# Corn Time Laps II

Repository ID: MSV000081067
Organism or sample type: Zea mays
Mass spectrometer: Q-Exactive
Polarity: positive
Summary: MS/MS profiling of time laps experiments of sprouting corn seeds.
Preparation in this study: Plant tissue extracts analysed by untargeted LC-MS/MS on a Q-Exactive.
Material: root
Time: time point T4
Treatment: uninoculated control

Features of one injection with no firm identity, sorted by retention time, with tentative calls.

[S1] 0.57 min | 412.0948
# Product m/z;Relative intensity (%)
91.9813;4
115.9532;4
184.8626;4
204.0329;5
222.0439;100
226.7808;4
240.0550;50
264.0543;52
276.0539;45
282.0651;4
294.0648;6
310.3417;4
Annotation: Tentative formulas, best first: C21H19NO6P+ 0.79. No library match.

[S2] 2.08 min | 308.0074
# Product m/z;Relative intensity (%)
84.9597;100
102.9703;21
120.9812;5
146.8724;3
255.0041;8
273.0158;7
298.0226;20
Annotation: Reads as inorganic or metal-containing ion.

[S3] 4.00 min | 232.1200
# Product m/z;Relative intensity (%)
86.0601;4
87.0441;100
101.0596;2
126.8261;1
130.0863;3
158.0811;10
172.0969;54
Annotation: By mass alone: 172.0969 C8H14NO3+, 87.0441 C4H7O2+. No formula scored well. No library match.

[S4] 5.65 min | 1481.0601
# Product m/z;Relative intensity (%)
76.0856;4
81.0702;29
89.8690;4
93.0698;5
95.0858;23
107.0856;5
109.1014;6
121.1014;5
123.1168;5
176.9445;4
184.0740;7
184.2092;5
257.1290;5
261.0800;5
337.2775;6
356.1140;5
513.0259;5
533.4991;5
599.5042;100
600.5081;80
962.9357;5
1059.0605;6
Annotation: By mass alone: 123.1168 C9H15+, 121.1014 C9H13+, 109.1014 C8H13+, 95.0858 C7H11+, 81.0702 C6H9+. No formula scored well. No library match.

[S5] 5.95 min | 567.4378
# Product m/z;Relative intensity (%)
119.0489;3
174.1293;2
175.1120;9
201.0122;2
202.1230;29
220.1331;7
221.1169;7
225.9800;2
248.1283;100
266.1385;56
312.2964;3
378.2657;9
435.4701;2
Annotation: Ion formula probably C32H59N2O6+.
Annotated peaks: 175.1120 C12H15O+; 202.1230 C13H16NO+; 220.1331 C13H18NO2+; 221.1169 C13H17O3+; 248.1283 C14H18NO3+; 266.1385 C14H20NO4+; 378.2657 C22H36NO4+

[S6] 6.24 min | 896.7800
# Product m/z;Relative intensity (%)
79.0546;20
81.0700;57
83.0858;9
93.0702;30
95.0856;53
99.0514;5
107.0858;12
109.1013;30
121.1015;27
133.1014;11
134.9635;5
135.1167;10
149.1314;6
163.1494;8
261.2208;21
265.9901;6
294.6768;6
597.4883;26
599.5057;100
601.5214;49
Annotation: By mass alone: 135.1167 C10H15+, 133.1014 C10H13+, 121.1015 C9H13+, 109.1013 C8H13+, 107.0858 C8H11+, 95.0856 C7H11+, 93.0702 C7H9+, 83.0858 C6H11+, 81.0700 C6H9+, 79.0546 C6H7+. No formula scored well. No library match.

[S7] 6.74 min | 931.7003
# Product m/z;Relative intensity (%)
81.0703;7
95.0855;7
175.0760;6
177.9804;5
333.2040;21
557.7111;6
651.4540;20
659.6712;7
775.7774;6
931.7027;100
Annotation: Ion formula probably C57H96NaO8+.
Annotated peaks: 81.0703 C6H9+; 95.0855 C7H11+; 175.0760 C11H11O2+; 333.2040 C18H30NaO4+; 931.7027 C57H96NaO8+ precursor

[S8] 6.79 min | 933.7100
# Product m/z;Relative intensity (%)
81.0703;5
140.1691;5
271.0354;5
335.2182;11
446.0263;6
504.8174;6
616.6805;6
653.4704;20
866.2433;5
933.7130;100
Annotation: Ion formula probably C57H98NaO8+. A better scan would help confirm this.

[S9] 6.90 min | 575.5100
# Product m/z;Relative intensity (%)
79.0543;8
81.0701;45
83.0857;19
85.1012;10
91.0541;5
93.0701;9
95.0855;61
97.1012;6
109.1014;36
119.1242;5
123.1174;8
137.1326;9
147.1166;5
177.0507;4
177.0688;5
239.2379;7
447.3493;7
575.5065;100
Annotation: By mass alone: 147.1166 C11H15+, 137.1326 C10H17+, 123.1174 C9H15+, 109.1014 C8H13+, 97.1012 C7H13+, 95.0855 C7H11+, 93.0701 C7H9+, 91.0541 C7H7+, 85.1012 C6H13+, 83.0857 C6H11+, 81.0701 C6H9+, 79.0543 C6H7+. Tentative formulas, best first: C31H67N4O5+ 0.12. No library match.

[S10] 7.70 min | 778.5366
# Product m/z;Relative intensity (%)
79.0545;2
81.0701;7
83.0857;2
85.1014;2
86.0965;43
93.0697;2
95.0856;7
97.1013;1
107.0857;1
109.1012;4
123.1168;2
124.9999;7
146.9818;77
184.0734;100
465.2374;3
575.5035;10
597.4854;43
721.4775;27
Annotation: Composition C42H78NNaO8P+; not identified further. A better scan would help confirm this.
Annotated peaks: 81.0701 C6H9+; 86.0965 C5H12N+; 95.0856 C7H11+; 109.1012 C8H13+; 146.9818 C2H5NaO4P+; 721.4775 C39H71NaO8P+ (C3H7N lost)
